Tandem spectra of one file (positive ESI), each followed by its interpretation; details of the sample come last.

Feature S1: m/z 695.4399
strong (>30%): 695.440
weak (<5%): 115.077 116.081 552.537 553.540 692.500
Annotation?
Ion formula C36H64NaO11+; adduct and structure open. Another ion of the same compound would help confirm this. Observed at 459 s.

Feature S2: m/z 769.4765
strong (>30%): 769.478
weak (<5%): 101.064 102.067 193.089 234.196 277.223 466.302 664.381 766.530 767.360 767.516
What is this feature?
Ion formula C39H70NaO13+; adduct and structure open. Another ion of the same compound would help confirm this. Observed at 442 s.

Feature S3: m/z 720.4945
strong (>30%): 101.062 [C5H9O2+] 277.220 [C18H29O2+] 720.495 [C37H70NO12+ (precursor)]
medium (5-30%): 102.065 121.066 [C8H9O+] 147.083 [C10H11O+] 165.093 [C10H13O2+] 233.141 [C11H21O5+] 233.194 [C16H25O+] 234.197 278.223 321.246 [C20H33O3+]
weak (<5%): 259.208 [C18H27O+]
What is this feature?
Likely formula C37H66O12 ([M+NH4]+, ion C37H70NO12+). A better scan would help confirm this. Confidence 0.89. Observed at 441 s.
Ranked candidates for C37H66O12 [M+NH4]+: CCCCCCCCc1ccc(OCCOCCOCCOCCOCCOCCOCCOCCOCCOCCOC(=O)CC)cc1 (in silico) 0.13; CCC(=O)OCCOCCOCCOCCOCCOCCOCCOCCOCCOCCOc1ccc(C(C)(C)CC(C)(C)C)cc1 (in silico) 0.05; CCCCCCCCc1ccc(OCCOCCOCCOCCOCCOCCOCCOCCOCCOCCC(=O)OCC)cc1 0.04; none of these 0.78

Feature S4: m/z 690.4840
strong (>30%): 115.077 [C6H11O2+] 690.482 [C36H68NO11+ (precursor)]
medium (5-30%): 116.081 165.093 [C10H13O2+] 233.194 [C16H25O+] 277.220 [C18H29O2+]
weak (<5%): 159.105 247.158 278.223
Identity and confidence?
[M+NH4]+ of C36H64O11; best candidate, uncertain: CCCCCCCCc1ccc(OCCOCCOCCOCCOCCOCCOCCOCCOCCOC(=O)CCC)cc1. Confidence 0.62. Observed at 457 s.
Ranked candidates: CCCCCCCCc1ccc(OCCOCCOCCOCCOCCOCCOCCOCCOCCOC(=O)CCC)cc1 as [M+NH4]+ 0.62; C=COCCOCCOCCOCCOCCOCCOCCOCCOCCOCCOc1ccc(CCCCCCCC)cc1 as [M+NH4]+ 0.06; CCCCCCCCc1ccc(OCCOCCOCCOCCOCCOCCOCCOCCOCCOCCOCCN)cc1 as [M+H]+ 0.05; none of these 0.27

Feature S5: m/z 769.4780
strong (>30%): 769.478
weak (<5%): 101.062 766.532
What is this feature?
Ion formula C39H70NaO13+; adduct and structure open. Another ion of the same compound would help confirm this. Observed at 439 s.

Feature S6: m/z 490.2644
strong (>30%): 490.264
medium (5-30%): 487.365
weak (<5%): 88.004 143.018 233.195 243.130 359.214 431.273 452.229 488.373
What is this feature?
Tentative composition C25H41NNaO5S+. Another ion of the same compound would help confirm this. Observed at 448 s.

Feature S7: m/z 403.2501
strong (>30%): 403.250 [C22H36NaO5+ (precursor)]
weak (<5%): 110.038 125.023 129.021 139.005 169.049 [C6H10NaO4+] 185.083 [C9H13O4+] 291.126 292.128 343.225 [C20H32NaO3+]
What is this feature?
Tentative composition C22H36NaO5+. A better scan would help confirm this. Confidence 0.84. Observed at 439 s.

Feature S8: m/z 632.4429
strong (>30%): 101.062 [C5H9O2+] 632.441 [C33H62NO10+ (precursor)]
medium (5-30%): 102.065 147.083 [C10H11O+] 165.093 [C10H13O2+] 233.193 [C16H25O+] 277.219 [C18H29O2+] 278.224
weak (<5%): 121.067 [C8H9O+] 145.089
Identity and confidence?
[M+NH4]+ of C33H58O10; a weak lead is CCCCCCCCc1ccc(OCCOCCOCCOCCOCCOCCOCCOCCC(=O)OCC)cc1 or something close to it. Confidence 0.51. Observed at 445 s.
Ranked candidates for C33H58O10 [M+NH4]+: CCC(=O)OCCOCCOCCOCCOCCOCCOCCOCCOc1ccc(C(C)(C)CC(C)(C)C)cc1 (in silico) 0.08; CCCCCCCCc1ccc(OCCOCCOCCOCCOCCOCCOCCOCCC(=O)OCC)cc1 0.03; none of these 0.89

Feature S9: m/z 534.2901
strong (>30%): 534.291 [C27H45NNaO6S+ (precursor)]
medium (5-30%): 475.305 [C26H44NaO6+] 531.391
weak (<5%): 87.045 [C4H7O2+] 115.076 [C6H11O2+] 121.064 122.071 147.084 [C7H15OS+] 165.094 [C10H13O2+] 177.115 [C8H17O4+] 199.096 233.195 [C13H29OS+] 277.214 [C16H30NaO2+] 284.096 403.234 422.164 [C19H29NNaO6S+] 476.309 532.392
What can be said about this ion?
Tentative composition C27H45NNaO6S+. A better scan would help confirm this. Confidence 0.73. Observed at 445 s.

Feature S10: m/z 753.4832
strong (>30%): 753.482 [C39H70NaO12+ (precursor)]
medium (5-30%): 414.304
weak (<5%): 129.093 [C7H13O2+] 133.087 158.084 161.138 201.169 215.185 229.163 233.039 252.164 292.198 319.078 321.259 339.273 [C24H35O+] 340.273 415.308 416.315 732.366 733.367 734.373 750.532
What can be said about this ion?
Tentative composition C39H70NaO12+. Another ion of the same compound would help confirm this. Confidence 0.59. Observed at 471 s.

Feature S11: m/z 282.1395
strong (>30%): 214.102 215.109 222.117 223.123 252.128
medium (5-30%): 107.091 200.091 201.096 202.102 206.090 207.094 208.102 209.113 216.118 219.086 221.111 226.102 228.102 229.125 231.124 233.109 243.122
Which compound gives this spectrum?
Mass differences fit C2H4O2 to 222.117. Observed at 461 s.

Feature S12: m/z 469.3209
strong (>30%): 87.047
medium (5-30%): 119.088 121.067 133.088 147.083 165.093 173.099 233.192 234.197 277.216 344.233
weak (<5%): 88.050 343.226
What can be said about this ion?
Tentative composition C26H45O7+. Another ion of the same compound would help confirm this. Much of the strong signal is not assigned to this ion. Observed at 435 s.

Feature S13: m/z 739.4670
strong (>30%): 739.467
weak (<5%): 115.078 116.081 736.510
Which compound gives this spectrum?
Ion formula C38H68NaO12+; adduct and structure open. Another ion of the same compound would help confirm this. Observed at 456 s.

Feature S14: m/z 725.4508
strong (>30%): 725.451 [C37H66NaO12+ (precursor)]
weak (<5%): 101.062 [C5H9O2+] 102.065 722.499
Annotation?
Likely formula C37H66O12 ([M+Na]+, ion C37H66NaO12+). Another ion of the same compound would help confirm this. Confidence 0.88. Observed at 441 s.

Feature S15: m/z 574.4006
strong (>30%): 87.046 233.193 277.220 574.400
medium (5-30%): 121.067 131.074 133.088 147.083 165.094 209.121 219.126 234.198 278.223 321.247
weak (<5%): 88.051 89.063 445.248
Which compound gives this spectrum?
Ion formula C30H56NO9+; adduct and structure open. A better scan would help confirm this. Observed at 432 s.

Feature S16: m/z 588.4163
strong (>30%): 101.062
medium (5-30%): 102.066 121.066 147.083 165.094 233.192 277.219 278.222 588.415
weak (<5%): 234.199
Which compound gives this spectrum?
Likely formula C31H54O9 ([M+NH4]+, ion C31H58NO9+). Much of the strong signal is not assigned to this ion. Observed at 448 s.

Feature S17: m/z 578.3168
strong (>30%): 578.317 [C29H49NNaO7S+ (precursor)]
weak (<5%): 89.062 121.066 [C8H9O+] 133.087 165.096 [C7H17O2S+] 177.115 233.192 [C16H25O+] 253.149 [C11H25O4S+] 277.218 278.221 519.331 [C28H48NaO7+] 520.338 575.416 576.421
Best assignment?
Tentative composition C29H49NNaO7S+. Another ion of the same compound would help confirm this. Confidence 0.62. Observed at 444 s.

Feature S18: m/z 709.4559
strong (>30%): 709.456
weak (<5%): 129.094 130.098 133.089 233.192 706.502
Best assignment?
Ion formula C37H66NaO11+; adduct and structure open. Another ion of the same compound would help confirm this. Observed at 471 s.

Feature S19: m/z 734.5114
strong (>30%): 115.078 [C6H11O2+] 734.510 [C38H72NO12+ (precursor)]
medium (5-30%): 116.082 233.194 [C16H25O+] 277.220 [C18H29O2+]
weak (<5%): 247.155 [C12H23O5+]
Identity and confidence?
[M+NH4]+ of C38H68O12; best candidate, uncertain: CCCCCCCCc1ccc(OCCOCCOCCOCCOCCOCCOCCOCCOCCOCCOC(=O)CCC)cc1. Likely class: Phenol ethers. Confidence 0.61. Observed at 456 s.
Ranked candidates: CCCCCCCCc1ccc(OCCOCCOCCOCCOCCOCCOCCOCCOCCOCCOC(=O)CCC)cc1 as [M+NH4]+ 0.61; C=COCCOCCOCCOCCOCCOCCOCCOCCOCCOCCOCCOc1ccc(CCCCCCCC)cc1 as [M+NH4]+ 0.05; CCCCCCCCc1ccc(OCCOCCOCCOCCOCCOCCOCCOCCOCCOCCOCCOCCN)cc1 as [M+H]+ 0.04; CCCC(=O)OCCOCCOCCOCCOCCOCCOCCOCCOCCOCCOc1ccc(C(C)(C)CC(C)(C)C)cc1 as [M+NH4]+ (in silico) 0.03; none of these 0.27

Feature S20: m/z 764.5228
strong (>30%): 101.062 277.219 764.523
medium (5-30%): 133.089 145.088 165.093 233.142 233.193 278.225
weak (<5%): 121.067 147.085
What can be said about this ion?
Likely formula C39H70O13 ([M+NH4]+, ion C39H74NO13+). Observed at 440 s.

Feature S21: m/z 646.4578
strong (>30%): 115.078 [C6H11O2+]
medium (5-30%): 116.082 233.195 277.221 [C18H29O2+] 646.459 [C34H64NO10+ (precursor)]
weak (<5%): 165.094
Best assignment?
[M+NH4]+ of C34H60O10; best candidate, uncertain: CCCCCCCCc1ccc(OCCOCCOCCOCCOCCOCCOCCOCCOC(=O)CCC)cc1. Likely class: Benzene and substituted derivatives. A better scan would help confirm this. Confidence 0.64. Observed at 460 s.
Ranked candidates: CCCCCCCCc1ccc(OCCOCCOCCOCCOCCOCCOCCOCCOC(=O)CCC)cc1 as [M+NH4]+ 0.64; CCCCCCCCc1ccc(OCCOCCOCCOCCOCCOCCOCCOCCOCCOCCN)cc1 as [M+H]+ 0.04; C=COCCOCCOCCOCCOCCOCCOCCOCCOCCOc1ccc(CCCCCCCC)cc1 as [M+NH4]+ 0.04; none of these 0.28

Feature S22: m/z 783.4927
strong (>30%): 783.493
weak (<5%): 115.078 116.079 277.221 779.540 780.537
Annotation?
Ion formula C40H72NaO13+; adduct and structure open. Another ion of the same compound would help confirm this. Observed at 454 s.

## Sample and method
Organism: Homo sapiens
Instrument: maXis
Study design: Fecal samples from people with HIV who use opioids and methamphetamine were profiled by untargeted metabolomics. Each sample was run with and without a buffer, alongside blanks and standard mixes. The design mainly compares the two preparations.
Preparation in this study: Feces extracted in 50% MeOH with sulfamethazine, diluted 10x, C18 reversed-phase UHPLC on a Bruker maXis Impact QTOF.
Run details: treatment: with buffer; material: feces; clinical group: HIV infection with opioid and methamphetamine addiction; extract: 50% methanol; method: C18 RP-UHPLC, Bruker maXis Impact
Dataset: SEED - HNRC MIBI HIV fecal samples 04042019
